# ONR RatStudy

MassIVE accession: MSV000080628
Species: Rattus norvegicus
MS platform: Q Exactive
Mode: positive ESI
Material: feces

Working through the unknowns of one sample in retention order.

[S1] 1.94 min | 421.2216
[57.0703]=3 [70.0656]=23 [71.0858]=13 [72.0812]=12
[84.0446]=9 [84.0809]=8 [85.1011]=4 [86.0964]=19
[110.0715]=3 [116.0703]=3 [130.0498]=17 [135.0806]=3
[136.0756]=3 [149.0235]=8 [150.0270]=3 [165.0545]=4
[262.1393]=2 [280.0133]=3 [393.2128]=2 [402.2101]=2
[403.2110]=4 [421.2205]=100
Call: Neutral losses: H2O to 403.2110. By mass alone: 130.0498 C5H8NO3+, 86.0964 C5H12N+, 70.0656 C4H8N+. Commonly read as 86.0964 (leucine or isoleucine immonium), 70.0656 (proline immonium), though other structures fit.

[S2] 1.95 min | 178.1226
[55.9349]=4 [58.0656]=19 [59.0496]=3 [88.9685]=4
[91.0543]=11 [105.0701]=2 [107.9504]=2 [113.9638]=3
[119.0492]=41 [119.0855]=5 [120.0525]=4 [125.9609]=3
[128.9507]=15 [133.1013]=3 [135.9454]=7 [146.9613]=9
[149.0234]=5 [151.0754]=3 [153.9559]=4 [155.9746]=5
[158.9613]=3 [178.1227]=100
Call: Tentatively trimethyl(phenacyl)azanium, C[N+](C)(C)CC(=O)c1ccccc1 (C11H16NO, [M]+).
Candidates for C11H16NO [M]+, with the chance of each: trimethyl(phenacyl)azanium, C[N+](C)(C)CC(=O)c1ccccc1 60% | none of these 40%

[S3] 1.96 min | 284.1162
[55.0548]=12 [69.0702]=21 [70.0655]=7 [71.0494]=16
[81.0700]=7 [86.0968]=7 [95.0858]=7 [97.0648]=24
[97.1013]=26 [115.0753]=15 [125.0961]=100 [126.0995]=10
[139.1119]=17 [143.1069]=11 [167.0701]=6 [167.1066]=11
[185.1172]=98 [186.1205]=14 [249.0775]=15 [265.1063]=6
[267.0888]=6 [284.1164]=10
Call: Ranked ion formulas (unconfirmed): C13H19ClN3O2+ (score 0.35, explains 89%). By mass alone: 97.1013 C7H13+, 69.0702 C5H9+, 55.0548 C4H7+.

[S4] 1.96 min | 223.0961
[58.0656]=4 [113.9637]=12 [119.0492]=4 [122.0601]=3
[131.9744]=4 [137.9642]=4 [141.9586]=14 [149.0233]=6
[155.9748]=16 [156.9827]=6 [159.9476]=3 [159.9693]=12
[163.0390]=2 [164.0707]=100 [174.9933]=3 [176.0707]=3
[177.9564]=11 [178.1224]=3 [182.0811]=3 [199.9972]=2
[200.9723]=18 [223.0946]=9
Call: Tentative composition C12H15O4+. Some main peaks are unassigned, so the spectrum may be mixed.

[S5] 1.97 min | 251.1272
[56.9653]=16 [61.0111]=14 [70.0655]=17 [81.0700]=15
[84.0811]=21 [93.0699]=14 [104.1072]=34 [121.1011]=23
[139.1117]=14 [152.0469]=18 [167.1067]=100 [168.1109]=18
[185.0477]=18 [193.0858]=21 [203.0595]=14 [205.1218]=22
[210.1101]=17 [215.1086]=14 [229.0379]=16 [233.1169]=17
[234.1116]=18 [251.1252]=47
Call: Neutral losses: H2O to 233.1169, CH2O2 to 205.1218. By mass alone: 104.1072 C5H14NO+, 84.0811 C5H10N+, 70.0655 C4H8N+. Commonly read as 104.1072 (choline), 84.0811 (lysine or pipecolate immonium), 70.0655 (proline immonium), though other structures fit.

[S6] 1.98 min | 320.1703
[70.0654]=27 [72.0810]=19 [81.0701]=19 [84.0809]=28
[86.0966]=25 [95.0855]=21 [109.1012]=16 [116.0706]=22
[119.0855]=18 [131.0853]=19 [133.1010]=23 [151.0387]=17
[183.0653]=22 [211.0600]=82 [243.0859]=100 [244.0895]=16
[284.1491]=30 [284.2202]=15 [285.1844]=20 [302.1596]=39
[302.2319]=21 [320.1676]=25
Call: Tentative composition C14H26NO7+. This ion alone may not settle the call.

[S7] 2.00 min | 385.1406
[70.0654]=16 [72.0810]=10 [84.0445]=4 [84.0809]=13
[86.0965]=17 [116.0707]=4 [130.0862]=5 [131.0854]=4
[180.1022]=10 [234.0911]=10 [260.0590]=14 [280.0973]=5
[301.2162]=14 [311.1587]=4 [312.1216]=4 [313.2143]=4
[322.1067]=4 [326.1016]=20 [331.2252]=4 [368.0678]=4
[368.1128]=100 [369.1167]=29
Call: Ranked ion formulas (unconfirmed): C20H21N2O6+ (score 0.49, explains 72%). Neutral losses: NH3 to 368.1128. By mass alone: 86.0965 C5H12N+, 84.0809 C5H10N+, 70.0654 C4H8N+. Commonly read as 86.0965 (leucine or isoleucine immonium), 70.0654 (proline immonium), though other structures fit.

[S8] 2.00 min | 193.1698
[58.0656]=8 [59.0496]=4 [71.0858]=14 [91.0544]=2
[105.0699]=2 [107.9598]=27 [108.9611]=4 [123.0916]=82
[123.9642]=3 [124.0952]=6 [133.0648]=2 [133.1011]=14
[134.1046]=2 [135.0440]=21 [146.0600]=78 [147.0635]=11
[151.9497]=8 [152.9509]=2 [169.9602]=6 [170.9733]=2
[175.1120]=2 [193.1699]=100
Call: Composition C12H21N2+; not identified further.
